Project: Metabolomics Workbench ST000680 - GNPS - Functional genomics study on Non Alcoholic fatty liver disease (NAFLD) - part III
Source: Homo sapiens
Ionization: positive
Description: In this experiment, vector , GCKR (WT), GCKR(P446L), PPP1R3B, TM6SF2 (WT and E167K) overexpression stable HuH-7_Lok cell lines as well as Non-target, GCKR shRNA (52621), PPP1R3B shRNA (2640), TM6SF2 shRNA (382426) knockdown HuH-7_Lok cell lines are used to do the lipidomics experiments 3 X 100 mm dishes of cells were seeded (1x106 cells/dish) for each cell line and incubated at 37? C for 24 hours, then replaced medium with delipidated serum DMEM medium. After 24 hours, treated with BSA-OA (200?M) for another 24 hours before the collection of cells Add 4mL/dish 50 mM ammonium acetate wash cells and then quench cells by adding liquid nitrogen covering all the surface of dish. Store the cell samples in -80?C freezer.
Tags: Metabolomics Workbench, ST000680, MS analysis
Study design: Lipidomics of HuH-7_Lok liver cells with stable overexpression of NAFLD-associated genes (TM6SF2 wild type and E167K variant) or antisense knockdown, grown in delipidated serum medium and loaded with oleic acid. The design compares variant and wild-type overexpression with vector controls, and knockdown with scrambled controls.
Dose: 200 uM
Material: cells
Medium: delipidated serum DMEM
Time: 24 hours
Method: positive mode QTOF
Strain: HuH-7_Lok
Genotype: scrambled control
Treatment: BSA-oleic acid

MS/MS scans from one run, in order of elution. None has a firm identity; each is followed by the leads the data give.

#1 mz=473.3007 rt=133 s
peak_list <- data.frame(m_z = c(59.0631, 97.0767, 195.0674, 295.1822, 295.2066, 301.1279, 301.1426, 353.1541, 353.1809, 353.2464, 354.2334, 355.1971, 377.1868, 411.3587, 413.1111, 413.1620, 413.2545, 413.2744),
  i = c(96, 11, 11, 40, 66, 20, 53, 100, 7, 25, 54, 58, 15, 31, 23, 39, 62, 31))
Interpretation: Ion formula probably C27H46KO4+. Another ion of the same compound would help confirm this.

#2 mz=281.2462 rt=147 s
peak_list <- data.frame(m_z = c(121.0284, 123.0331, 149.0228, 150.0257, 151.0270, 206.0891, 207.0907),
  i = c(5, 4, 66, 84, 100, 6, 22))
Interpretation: Ion formula probably C18H33O2+. The call may need more than this one scan. Some main peaks are unassigned, so the spectrum may be mixed.

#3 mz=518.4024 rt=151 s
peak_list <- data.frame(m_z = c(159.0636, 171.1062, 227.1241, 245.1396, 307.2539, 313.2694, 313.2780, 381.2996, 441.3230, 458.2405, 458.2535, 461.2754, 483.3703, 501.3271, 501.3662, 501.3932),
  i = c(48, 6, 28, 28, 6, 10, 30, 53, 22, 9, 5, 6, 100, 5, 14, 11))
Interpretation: Ion formula C26H57NNaO7+; adduct and structure open. Another ion of the same compound would help confirm this.
